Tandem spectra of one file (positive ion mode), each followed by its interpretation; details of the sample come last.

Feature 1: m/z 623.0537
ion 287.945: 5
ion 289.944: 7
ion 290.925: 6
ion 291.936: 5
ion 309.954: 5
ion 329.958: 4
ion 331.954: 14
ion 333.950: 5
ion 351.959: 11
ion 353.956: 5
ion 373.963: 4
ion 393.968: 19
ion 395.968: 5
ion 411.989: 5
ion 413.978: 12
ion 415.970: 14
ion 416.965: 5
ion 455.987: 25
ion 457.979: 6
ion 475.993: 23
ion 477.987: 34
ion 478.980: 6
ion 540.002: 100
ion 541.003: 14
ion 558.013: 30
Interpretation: Formula candidates: C17H25N2O19P2+ (score 0.14, explains 100%). Eluted at 2.4 min.

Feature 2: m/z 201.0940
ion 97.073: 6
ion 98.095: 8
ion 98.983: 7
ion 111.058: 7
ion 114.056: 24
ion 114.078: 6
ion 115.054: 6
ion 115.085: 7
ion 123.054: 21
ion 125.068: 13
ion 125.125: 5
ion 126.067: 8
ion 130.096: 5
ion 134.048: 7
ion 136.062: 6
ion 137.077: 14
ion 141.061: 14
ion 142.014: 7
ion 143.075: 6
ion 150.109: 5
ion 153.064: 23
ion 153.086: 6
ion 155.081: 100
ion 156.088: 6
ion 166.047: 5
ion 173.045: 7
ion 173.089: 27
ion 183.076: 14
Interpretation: Mass differences fit CH2O2 + H2O to 137.077. Eluted at 2.5 min.

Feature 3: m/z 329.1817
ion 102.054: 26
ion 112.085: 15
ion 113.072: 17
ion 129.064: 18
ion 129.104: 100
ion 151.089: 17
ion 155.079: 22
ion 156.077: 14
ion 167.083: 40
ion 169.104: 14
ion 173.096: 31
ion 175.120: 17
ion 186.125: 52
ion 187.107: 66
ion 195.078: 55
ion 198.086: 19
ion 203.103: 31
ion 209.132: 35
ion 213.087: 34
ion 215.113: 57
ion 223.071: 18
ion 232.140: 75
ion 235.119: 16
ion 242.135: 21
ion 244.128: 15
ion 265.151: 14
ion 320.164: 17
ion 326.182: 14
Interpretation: Small ions: 113.072 C5H9N2O+, 102.054 C4H8NO2+. Eluted at 2.6 min.

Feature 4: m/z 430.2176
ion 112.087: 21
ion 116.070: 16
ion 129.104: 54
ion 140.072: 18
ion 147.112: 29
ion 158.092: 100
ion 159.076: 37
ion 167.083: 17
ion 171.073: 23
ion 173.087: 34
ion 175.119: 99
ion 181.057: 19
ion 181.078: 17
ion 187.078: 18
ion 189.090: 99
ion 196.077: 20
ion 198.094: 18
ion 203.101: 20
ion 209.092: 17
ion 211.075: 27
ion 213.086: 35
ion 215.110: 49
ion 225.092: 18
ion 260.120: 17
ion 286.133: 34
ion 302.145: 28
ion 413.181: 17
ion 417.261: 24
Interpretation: Small ions: 140.072 C7H10NO2+, 129.104 C6H13N2O+, 116.070 C5H10NO2+. Eluted at 2.6 min.

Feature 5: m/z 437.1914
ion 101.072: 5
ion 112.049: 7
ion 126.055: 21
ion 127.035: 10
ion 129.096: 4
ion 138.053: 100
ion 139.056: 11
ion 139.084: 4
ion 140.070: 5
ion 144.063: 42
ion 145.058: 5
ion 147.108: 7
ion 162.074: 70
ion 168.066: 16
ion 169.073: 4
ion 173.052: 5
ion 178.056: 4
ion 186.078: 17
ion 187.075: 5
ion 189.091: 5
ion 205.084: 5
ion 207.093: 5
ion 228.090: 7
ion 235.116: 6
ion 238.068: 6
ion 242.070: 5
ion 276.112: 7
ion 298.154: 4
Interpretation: Small ions: 112.049 C4H6N3O+, 101.072 C4H9N2O+. Eluted at 2.6 min.

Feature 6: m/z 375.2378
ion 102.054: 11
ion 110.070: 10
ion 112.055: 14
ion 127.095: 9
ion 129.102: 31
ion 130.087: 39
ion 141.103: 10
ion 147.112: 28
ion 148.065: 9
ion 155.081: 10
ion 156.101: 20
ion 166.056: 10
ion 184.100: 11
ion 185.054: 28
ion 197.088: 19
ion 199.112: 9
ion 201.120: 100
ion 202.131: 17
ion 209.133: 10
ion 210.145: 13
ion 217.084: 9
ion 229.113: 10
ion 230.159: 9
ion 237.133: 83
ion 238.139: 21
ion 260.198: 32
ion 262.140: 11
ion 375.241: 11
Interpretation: Small ions: 102.054 C4H8NO2+. Eluted at 3.0 min.

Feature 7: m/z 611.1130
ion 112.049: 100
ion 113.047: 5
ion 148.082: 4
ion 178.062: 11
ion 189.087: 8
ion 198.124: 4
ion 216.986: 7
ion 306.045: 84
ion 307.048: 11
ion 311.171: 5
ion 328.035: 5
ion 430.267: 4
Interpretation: Not annotated. Eluted at 3.2 min.

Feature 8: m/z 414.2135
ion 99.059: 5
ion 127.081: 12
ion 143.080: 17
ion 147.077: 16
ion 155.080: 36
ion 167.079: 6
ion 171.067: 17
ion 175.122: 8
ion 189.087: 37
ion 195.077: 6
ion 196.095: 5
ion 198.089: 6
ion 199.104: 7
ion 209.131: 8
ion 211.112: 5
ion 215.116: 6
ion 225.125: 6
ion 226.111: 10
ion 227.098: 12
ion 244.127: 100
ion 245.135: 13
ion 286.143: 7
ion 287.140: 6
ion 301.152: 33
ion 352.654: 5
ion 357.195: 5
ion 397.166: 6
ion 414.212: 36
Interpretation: Not annotated. Eluted at 3.2 min.

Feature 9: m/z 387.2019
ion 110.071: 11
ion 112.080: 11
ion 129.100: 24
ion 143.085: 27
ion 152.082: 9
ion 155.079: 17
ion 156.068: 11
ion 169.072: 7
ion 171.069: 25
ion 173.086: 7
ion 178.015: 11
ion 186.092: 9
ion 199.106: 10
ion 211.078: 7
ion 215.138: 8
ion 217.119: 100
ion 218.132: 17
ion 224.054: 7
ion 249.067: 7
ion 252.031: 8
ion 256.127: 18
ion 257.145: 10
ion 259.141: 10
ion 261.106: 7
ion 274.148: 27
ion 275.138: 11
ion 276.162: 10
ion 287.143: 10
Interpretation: Formula candidates: C20H27N4O4+ (score 0.19, explains 86%). Eluted at 4.1 min.

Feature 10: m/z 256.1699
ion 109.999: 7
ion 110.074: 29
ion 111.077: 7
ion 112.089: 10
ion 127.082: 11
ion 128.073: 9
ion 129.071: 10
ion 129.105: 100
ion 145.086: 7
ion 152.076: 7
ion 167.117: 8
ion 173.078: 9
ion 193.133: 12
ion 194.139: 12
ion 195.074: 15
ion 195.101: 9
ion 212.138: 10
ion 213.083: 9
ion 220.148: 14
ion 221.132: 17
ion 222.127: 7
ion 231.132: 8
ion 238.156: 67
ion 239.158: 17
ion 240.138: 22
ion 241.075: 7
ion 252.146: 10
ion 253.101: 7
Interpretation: Mass differences fit H2O + NH3 to 221.132, 2 H2O to 220.148. Eluted at 4.2 min.

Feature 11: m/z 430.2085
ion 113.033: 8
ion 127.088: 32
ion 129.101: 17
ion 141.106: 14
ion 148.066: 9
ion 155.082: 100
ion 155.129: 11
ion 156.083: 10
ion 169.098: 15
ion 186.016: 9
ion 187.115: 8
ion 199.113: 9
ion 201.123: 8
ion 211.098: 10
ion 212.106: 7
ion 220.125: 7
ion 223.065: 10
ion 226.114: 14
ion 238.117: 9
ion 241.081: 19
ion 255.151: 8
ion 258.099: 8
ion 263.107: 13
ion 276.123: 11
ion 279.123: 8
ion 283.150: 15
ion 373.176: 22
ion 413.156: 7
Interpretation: Unassigned. Eluted at 4.3 min.

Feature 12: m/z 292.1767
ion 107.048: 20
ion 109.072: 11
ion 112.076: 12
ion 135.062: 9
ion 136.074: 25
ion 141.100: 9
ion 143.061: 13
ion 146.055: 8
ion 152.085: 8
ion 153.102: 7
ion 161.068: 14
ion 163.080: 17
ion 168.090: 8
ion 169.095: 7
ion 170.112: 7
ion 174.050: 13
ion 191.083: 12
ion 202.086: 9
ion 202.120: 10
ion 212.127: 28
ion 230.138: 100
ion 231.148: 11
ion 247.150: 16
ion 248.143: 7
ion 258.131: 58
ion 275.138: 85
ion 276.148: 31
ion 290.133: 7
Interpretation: Formula candidates: C13H26NO6+ (score 0.31, explains 60%). Eluted at 4.6 min.

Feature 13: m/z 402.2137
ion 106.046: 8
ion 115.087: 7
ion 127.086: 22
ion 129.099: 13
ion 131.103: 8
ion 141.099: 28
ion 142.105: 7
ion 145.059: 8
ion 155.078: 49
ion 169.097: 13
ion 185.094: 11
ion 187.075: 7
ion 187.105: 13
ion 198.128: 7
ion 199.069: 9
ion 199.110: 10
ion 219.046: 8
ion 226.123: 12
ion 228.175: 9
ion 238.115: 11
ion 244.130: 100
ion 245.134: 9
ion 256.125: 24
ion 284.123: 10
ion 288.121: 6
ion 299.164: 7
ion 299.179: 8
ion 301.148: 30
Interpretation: Small ions: 145.059 C5H9N2O3+, 115.087 C5H11N2O+. Eluted at 4.7 min.

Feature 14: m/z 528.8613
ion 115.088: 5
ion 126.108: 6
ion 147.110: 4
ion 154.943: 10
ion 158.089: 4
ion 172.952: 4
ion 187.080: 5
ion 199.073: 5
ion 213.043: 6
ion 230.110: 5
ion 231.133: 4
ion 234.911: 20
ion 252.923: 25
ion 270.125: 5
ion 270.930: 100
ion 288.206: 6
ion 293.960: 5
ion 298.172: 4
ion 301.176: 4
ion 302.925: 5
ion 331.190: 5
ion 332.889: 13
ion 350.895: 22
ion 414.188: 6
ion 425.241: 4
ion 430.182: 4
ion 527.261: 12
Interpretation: Formula candidates: C14H7BrN2NaO10S2+ (score 0.25, explains 59%). Eluted at 5.0 min.

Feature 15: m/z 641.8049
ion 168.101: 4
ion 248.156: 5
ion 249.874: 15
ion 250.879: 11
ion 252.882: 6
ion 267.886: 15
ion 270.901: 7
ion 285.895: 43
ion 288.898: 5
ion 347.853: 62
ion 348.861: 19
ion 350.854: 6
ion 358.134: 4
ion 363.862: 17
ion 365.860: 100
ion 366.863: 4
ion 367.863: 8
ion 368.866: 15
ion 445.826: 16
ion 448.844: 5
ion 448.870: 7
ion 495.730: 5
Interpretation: Likely inorganic or metal-containing ion. (p = 0.80). Eluted at 5.5 min.

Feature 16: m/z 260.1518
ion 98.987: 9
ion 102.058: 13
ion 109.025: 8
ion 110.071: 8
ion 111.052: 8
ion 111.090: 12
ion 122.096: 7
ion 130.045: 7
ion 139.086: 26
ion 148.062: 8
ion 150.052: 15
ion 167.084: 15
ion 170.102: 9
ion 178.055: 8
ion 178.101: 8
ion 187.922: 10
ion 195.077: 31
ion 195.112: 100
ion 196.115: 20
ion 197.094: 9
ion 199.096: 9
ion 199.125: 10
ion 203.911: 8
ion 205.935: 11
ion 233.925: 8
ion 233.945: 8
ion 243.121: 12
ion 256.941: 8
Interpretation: No annotation. Eluted at 5.8 min.

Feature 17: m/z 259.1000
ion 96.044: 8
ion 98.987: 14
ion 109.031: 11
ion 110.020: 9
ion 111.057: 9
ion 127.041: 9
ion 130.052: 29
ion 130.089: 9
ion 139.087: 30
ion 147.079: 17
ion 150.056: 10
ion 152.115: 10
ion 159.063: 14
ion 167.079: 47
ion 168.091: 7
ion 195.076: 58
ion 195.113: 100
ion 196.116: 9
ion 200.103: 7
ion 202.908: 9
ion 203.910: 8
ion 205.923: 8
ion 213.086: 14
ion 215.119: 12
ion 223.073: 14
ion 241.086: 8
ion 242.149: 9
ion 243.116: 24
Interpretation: No confident match or formula. Eluted at 5.8 min.

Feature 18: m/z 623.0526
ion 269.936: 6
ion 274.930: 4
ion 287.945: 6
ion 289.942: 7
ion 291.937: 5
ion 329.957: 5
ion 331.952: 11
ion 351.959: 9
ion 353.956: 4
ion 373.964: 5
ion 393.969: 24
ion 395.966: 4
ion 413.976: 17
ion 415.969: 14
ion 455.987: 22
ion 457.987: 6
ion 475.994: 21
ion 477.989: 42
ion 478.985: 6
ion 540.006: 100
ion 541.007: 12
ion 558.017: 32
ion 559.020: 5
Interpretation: Formula candidates: C17H25N2O19P2+ (score 0.11, explains 100%). Eluted at 5.9 min.

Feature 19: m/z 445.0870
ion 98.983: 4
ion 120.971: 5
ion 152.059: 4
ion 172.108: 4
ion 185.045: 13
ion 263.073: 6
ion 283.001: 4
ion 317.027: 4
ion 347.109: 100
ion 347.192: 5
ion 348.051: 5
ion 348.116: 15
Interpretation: Mass differences fit H3PO4 to 347.109. Eluted at 7.2 min.

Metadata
Organism listed for the study: Colostethus panamansis
Acquired on: maXis
Study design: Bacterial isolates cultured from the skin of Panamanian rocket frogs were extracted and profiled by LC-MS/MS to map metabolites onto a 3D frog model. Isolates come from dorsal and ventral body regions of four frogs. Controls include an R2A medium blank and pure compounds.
Medium: R2A broth
Extract: ethyl acetate
Setting: ventral skin
Project: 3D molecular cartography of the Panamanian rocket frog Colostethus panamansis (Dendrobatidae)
Keywords: Colostethus panamansis, 3D molecular cartography, skin-associated bacteria
